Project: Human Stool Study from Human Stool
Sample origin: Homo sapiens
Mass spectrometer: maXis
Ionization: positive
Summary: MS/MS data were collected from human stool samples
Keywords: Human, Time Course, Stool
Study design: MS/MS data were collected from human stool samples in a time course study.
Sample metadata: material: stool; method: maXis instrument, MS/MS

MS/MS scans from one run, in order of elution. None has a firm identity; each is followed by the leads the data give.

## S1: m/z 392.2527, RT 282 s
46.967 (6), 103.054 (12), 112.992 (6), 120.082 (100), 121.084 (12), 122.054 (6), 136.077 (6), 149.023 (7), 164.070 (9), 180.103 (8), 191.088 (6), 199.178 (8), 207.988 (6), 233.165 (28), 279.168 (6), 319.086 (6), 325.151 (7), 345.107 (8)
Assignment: C21H34N3O4+; most likely C21H33N3O4 as [M+H]+. No structure assigned. Estimated probability 0.80.
Possible structures for C21H33N3O4 [M+H]+ (probability): Phe-Ile-Ile, CCC(C)C(NC(=O)C(NC(=O)C(N)Cc1ccccc1)C(C)CC)C(=O)O (0.21) | Phe-Leu-Ile, CCC(C)C(NC(=O)C(CC(C)C)NC(=O)C(N)Cc1ccccc1)C(=O)O (0.20) | Phe-Leu-Leu, CC(C)CC(NC(=O)C(CC(C)C)NC(=O)C(N)Cc1ccccc1)C(=O)O (0.07) | Leu-Phe-Leu, CC(C)CC(N)C(=O)NC(Cc1ccccc1)C(=O)NC(CC(C)C)C(=O)O (0.03) | Phe-Ile-Leu, CCC(C)C(NC(=O)C(N)Cc1ccccc1)C(=O)NC(CC(C)C)C(=O)O (0.03) | not listed (0.46)
Fragment ions: 233.165 C14H21N2O+ | 180.103 C10H14NO2+ | 164.070 C9H10NO2+ | 149.023 C8H5O3+ | 120.082 C8H10N+ | 103.054 C8H7+

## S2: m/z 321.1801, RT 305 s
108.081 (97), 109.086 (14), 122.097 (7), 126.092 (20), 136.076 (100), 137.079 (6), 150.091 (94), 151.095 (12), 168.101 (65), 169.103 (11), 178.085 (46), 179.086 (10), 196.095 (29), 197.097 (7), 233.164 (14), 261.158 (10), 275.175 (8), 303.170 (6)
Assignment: C17H25N2O4+; most likely C17H24N2O4 as [M+H]+. No structure assigned. Estimated probability 0.89.
Fragment ions: 303.170 C17H23N2O3+ (loss of H2O) | 275.175 C16H23N2O2+ (loss of CH2O2) | 233.164 C14H21N2O+ (loss of C3H4O3) | 150.091 C9H12NO+ | 136.076 C8H10NO+ | 126.092 C7H12NO+ | 122.097 C8H12N+ | 108.081 C7H10N+

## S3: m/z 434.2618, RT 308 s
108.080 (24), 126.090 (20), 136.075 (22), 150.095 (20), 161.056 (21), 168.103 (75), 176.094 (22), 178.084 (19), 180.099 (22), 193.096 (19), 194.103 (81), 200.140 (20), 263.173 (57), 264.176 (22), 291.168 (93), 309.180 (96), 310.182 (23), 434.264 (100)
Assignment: Ion formula probably C23H36N3O5+. A better scan would help confirm this. Estimated probability 0.86.
Fragment ions: 434.264 C23H36N3O5+ precursor | 309.180 C16H25N2O4+ | 200.140 C9H18N3O2+ | 194.103 C7H16NO5+ | 193.096 C10H13N2O2+ | 180.099 C5H14N3O4+ | 168.103 C9H14NO2+ | 161.056 C5H9N2O4+ | 136.075 C8H10NO+ | 108.080 C7H10N+

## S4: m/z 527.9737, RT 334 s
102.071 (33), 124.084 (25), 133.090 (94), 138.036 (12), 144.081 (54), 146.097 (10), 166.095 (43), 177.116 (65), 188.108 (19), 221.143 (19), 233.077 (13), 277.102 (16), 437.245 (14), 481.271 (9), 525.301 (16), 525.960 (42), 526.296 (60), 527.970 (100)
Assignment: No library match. No confident formula. By mass alone: 146.097 C10H12N+, 144.081 C10H10N+.

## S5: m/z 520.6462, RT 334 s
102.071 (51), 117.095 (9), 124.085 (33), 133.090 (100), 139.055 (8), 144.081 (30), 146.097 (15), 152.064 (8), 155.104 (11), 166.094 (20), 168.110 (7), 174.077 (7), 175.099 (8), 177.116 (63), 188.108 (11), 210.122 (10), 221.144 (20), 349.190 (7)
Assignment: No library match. No confident formula. By mass alone: 146.097 C10H12N+, 144.081 C10H10N+.

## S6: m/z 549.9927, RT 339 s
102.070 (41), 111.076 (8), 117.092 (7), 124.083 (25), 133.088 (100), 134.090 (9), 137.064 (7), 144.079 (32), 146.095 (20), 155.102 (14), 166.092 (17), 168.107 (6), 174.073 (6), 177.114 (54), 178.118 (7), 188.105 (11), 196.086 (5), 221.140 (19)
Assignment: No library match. No confident formula. By mass alone: 117.092 C6H13O2+.

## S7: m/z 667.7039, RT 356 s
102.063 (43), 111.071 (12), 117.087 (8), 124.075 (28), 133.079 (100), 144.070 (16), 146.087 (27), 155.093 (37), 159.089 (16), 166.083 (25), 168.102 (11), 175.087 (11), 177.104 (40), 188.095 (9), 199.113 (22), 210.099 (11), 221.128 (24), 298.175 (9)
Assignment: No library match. No confident formula.

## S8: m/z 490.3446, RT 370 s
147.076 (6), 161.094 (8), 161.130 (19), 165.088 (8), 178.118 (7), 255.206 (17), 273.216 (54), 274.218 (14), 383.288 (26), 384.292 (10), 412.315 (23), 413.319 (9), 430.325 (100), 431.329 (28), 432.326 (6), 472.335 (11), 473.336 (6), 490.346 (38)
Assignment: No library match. No confident formula. Mass differences fit H2O to 472.335, C2H4O2 to 430.325.

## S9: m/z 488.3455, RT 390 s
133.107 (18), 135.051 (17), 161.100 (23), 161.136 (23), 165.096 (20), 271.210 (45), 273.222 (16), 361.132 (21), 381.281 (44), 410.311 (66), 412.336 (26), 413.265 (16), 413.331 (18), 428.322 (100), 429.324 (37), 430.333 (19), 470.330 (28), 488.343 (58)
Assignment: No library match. No confident formula.

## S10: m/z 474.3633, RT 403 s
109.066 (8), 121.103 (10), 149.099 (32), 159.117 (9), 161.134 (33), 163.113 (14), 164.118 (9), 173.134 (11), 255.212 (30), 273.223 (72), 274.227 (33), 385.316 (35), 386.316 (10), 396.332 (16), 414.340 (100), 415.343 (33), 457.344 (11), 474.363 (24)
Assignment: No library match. No confident formula. By mass alone: 173.134 C13H17+, 159.117 C12H15+.

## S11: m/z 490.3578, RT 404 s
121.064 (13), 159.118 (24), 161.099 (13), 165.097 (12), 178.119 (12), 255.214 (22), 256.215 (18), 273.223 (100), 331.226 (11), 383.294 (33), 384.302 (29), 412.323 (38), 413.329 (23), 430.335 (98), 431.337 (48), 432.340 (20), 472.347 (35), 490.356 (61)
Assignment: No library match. No confident formula. Mass differences fit H2O to 472.347, C2H4O2 to 430.335. By mass alone: 159.118 C12H15+.

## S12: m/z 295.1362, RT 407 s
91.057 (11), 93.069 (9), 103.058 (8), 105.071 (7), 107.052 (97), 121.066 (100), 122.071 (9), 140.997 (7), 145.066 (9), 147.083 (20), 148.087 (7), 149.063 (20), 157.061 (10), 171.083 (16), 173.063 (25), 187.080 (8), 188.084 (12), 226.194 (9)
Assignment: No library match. Formula candidates: C16H23O3S+ 0.45. By mass alone: 121.066 C8H9O+, 105.071 C8H9+.

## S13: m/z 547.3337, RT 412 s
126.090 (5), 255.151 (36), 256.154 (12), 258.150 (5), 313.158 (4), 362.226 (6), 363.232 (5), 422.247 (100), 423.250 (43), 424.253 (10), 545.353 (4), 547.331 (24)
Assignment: Ion formula probably C24H51O13+. A better scan would help confirm this. Some main peaks are unassigned, so the spectrum may be mixed.

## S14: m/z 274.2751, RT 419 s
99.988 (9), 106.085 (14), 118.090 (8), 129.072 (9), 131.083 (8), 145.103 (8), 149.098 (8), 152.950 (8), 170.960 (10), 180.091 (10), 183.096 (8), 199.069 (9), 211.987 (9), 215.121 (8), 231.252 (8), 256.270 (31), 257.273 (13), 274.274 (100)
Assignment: Ion formula probably C16H36NO2+.

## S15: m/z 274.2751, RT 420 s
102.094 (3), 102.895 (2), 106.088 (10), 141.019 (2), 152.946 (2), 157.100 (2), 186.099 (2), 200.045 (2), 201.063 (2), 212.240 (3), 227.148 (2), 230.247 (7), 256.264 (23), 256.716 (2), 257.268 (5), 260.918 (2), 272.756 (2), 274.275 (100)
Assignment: Ion formula probably C16H36NO2+. Estimated probability 0.84.
Possible structures (probability): Palmitic acid, CCCCCCCCCCCCCCCC(=O)O as [M+NH4]+ (0.10) | Lauryldiethanolamine, CCCCCCCCCCCCN(CCO)CCO as [M+H]+ (0.04) | not listed (0.86)
Fragment ions: 274.275 C16H36NO2+ precursor | 256.264 C16H34NO+ (loss of H2O) | 230.247 C14H32NO+ (loss of C2H4O)

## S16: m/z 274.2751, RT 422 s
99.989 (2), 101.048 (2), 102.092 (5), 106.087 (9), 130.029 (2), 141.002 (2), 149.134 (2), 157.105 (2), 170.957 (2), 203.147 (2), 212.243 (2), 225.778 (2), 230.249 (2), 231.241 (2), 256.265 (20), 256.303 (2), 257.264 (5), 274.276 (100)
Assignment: Ion formula probably C16H36NO2+. Estimated probability 0.66.
Possible structures (probability): Palmitic acid, CCCCCCCCCCCCCCCC(=O)O as [M+NH4]+ (0.07) | Lauryldiethanolamine, CCCCCCCCCCCCN(CCO)CCO as [M+H]+ (0.04) | not listed (0.89)
Fragment ions: 274.276 C16H36NO2+ precursor | 256.265 C16H34NO+ (loss of H2O) | 230.249 C14H32NO+ (loss of C2H4O) | 149.134 C11H17+ | 106.087 C4H12NO2+ | 102.092 C5H12NO+

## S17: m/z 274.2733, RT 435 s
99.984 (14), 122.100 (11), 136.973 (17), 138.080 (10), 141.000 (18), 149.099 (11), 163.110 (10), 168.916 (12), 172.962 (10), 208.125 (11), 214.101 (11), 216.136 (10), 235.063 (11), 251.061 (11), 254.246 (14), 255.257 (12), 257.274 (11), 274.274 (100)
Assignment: Ion formula probably C16H36NO2+. Some main peaks are unassigned, so the spectrum may be mixed.

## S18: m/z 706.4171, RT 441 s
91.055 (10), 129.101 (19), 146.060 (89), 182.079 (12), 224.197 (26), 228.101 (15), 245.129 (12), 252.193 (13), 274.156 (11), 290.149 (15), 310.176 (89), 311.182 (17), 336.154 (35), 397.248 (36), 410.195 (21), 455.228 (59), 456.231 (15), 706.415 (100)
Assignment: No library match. No confident formula. By mass alone: 91.055 C7H7+.

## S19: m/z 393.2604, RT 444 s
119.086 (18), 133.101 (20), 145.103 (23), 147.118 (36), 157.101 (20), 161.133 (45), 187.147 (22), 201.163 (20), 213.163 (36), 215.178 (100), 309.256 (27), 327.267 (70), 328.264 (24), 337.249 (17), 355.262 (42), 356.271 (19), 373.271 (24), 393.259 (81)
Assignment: Ion formula probably C21H38NaO5+. Estimated probability 0.50.
Fragment ions: 393.259 C21H38NaO5+ precursor | 161.133 C12H17+ | 157.101 C12H13+ | 147.118 C11H15+ | 145.103 C11H13+ | 133.101 C10H13+ | 119.086 C9H11+

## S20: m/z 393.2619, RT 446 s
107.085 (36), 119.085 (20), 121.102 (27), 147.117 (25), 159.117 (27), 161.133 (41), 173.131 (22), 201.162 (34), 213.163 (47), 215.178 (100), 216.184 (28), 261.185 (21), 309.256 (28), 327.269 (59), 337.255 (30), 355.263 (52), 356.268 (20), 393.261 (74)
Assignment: Ion formula probably C21H38NaO5+. Estimated probability 0.50.
Fragment ions: 393.261 C21H38NaO5+ precursor | 261.185 C15H26NaO2+ | 161.133 C12H17+ | 159.117 C12H15+ | 147.117 C11H15+ | 121.102 C9H13+ | 119.085 C9H11+ | 107.085 C8H11+

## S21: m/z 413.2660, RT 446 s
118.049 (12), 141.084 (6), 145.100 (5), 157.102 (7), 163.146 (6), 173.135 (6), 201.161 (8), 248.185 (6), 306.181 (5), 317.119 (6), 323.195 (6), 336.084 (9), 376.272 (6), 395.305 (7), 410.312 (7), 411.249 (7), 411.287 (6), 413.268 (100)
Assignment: Ion formula probably C24H38NaO4+. A better scan would help confirm this.

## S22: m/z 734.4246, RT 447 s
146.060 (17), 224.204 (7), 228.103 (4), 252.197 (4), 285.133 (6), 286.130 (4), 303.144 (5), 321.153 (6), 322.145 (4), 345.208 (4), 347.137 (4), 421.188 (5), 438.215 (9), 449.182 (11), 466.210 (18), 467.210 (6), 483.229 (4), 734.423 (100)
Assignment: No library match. Formula candidates: C43H60NO9+ 0.09.

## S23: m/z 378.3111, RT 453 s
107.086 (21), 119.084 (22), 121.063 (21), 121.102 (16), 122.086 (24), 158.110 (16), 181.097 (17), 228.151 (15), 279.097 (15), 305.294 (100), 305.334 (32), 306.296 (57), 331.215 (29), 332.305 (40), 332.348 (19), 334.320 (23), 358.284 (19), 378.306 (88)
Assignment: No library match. No confident formula. Mass differences fit CH2O2 to 332.305. By mass alone: 121.102 C9H13+, 107.086 C8H11+.

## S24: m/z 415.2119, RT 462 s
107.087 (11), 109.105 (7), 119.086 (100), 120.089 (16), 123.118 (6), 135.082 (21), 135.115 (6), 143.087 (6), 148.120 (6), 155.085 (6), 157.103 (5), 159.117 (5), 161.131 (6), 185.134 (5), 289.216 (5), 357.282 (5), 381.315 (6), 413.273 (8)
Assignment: C24H31O6+; most likely C24H30O6 as [M+H]+. No structure assigned. A better scan would help confirm this. Estimated probability 0.75.
Fragment ions: 185.134 C14H17+ | 159.117 C12H15+ | 157.103 C12H13+ | 155.085 C12H11+ | 123.118 C9H15+ | 119.086 C9H11+

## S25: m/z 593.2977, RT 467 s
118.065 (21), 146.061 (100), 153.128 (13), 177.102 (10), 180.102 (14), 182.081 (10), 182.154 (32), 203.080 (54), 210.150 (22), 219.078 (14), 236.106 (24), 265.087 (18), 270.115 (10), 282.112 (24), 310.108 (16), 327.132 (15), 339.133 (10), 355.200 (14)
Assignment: Ion formula probably C32H41N4O7+. Estimated probability 0.87.
Fragment ions: 310.108 C18H16NO4+ | 282.112 C17H16NO3+ | 265.087 C17H13O3+ | 236.106 C16H14NO+ | 219.078 C11H11N2O3+ | 210.150 C12H20NO2+ | 203.080 C11H11N2O2+ | 182.154 C11H20NO+ | 182.081 C9H12NO3+ | 180.102 C10H14NO2+ | 177.102 C10H13N2O+ | 153.128 C10H17O+ | 146.061 C9H8NO+ | 118.065 C8H8N+
